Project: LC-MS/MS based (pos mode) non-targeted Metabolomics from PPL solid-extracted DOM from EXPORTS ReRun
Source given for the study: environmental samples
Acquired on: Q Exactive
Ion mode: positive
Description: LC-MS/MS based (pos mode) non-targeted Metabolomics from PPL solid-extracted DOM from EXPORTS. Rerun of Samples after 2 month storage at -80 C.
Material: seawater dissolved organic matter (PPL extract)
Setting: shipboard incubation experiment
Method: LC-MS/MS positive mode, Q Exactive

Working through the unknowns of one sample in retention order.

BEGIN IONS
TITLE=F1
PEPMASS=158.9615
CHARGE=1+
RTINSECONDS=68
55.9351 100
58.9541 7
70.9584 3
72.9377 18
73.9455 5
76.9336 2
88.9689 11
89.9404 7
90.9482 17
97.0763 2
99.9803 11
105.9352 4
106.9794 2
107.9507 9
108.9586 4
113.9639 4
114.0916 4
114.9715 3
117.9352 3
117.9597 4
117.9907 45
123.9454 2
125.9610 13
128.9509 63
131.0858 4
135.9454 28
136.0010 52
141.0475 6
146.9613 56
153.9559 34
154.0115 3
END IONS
Reads as inorganic or metal-containing ion.

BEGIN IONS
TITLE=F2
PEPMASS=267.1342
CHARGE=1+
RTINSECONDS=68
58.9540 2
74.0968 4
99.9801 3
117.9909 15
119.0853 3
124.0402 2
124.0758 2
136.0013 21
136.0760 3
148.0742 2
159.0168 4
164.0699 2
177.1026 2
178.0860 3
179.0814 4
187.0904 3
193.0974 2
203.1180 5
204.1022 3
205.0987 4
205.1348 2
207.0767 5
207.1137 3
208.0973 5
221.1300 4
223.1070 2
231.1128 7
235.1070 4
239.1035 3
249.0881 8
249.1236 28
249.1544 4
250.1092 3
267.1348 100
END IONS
C13H19N2O4+; most likely C13H18N2O4 as [M+H]+. No structure assigned. A better scan would help confirm this.
Peaks:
- 267.1348 C13H19N2O4+ (precursor)
- 249.1236 C13H17N2O3+
- 239.1035 C11H15N2O4+
- 231.1128 C13H15N2O2+
- 221.1300 C12H17N2O2+
- 208.0973 C11H14NO3+
- 207.1137 C11H15N2O2+
- 207.0767 C10H11N2O3+
- 205.1348 C12H17N2O+
- 204.1022 C12H14NO2+
- 203.1180 C12H15N2O+
- 193.0974 C10H13N2O2+
- 179.0814 C9H11N2O2+
- 178.0860 C10H12NO2+
- 177.1026 C10H13N2O+
- 136.0760 C8H10NO+
- 124.0758 C7H10NO+
- 124.0402 C6H6NO2+
- 119.0853 C9H11+
- 99.9801 C3O4+•
- 74.0968 C4H12N+
Ranked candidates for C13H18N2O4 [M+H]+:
- COc1cc(OC)nc(C2CCCCC2C(=O)O)n1 10%
- other 90%

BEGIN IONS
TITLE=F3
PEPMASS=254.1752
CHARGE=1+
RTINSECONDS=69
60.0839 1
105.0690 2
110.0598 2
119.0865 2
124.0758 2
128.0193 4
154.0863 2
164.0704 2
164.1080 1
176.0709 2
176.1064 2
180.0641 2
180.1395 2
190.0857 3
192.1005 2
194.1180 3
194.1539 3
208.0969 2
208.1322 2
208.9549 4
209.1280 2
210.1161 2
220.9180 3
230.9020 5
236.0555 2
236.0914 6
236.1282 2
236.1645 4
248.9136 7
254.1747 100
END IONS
Ion formula C14H24NO3+; adduct and structure open. A better scan would help confirm this.

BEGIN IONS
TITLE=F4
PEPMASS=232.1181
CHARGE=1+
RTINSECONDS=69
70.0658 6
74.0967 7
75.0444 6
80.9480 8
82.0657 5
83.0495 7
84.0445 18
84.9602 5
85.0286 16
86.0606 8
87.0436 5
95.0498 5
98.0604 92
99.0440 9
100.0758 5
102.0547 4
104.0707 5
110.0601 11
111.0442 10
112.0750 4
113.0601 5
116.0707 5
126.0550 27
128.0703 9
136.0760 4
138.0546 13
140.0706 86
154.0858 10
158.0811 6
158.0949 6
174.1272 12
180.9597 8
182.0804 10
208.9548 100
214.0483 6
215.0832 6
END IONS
Ion formula probably C10H18NO5+.
Peaks:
- 158.0811 C7H12NO3+
- 154.0858 C8H12NO2+
- 140.0706 C7H10NO2+
- 138.0546 C7H8NO2+
- 136.0760 C8H10NO+
- 128.0703 C6H10NO2+
- 126.0550 C6H8NO2+
- 116.0707 C5H10NO2+
- 113.0601 C6H9O2+
- 111.0442 C6H7O2+
- 110.0601 C6H8NO+
- 104.0707 C4H10NO2+
- 102.0547 C4H8NO2+
- 100.0758 C5H10NO+
- 99.0440 C5H7O2+
- 98.0604 C5H8NO+
- 95.0498 C6H7O+
- 87.0436 C4H7O2+
- 86.0606 C4H8NO+
- 85.0286 C4H5O2+
- 84.0445 C4H6NO+
- 83.0495 C5H7O+
- 82.0657 C5H8N+
- 75.0444 C3H7O2+
- 74.0967 C4H12N+
- 70.0658 C4H8N+

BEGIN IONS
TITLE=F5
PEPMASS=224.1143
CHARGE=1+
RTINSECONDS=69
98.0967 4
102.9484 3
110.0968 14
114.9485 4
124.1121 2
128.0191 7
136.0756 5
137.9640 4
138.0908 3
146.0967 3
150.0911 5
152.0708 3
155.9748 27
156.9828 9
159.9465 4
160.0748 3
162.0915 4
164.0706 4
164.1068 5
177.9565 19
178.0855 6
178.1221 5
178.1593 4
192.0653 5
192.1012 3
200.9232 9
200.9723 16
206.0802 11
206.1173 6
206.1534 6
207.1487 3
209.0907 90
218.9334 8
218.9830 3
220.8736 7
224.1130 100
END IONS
No confident formula. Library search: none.

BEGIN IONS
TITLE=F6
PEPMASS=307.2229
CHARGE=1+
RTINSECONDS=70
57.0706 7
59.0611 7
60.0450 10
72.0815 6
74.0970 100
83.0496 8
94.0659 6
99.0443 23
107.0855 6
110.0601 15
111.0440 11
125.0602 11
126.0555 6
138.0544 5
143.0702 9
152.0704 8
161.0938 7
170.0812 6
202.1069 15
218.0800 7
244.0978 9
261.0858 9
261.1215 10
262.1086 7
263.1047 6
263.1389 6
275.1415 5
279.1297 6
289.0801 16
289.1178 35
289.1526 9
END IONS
Small ions: 143.0702 C7H11O3+, 107.0855 C8H11+, 99.0443 C5H7O2+, 83.0496 C5H7O+, 74.0970 C4H12N+, 60.0450 C2H6NO+. No confident formula. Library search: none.

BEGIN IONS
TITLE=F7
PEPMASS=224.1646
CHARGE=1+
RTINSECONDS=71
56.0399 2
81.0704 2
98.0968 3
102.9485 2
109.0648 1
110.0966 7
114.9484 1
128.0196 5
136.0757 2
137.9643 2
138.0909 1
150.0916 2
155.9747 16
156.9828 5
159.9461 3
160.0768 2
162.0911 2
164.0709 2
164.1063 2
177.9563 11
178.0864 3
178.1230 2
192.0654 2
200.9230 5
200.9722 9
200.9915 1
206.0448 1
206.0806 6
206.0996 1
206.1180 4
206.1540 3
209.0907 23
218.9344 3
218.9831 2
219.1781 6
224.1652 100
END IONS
Ion formula probably C13H22NO2+. A better scan would help confirm this.

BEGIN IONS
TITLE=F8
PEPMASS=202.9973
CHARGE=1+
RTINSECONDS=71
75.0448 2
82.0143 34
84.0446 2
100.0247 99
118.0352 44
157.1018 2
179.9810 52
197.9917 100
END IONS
Probably not a sample metabolite as such: magnesium adduct ion, MgC4H7N2O4S+.
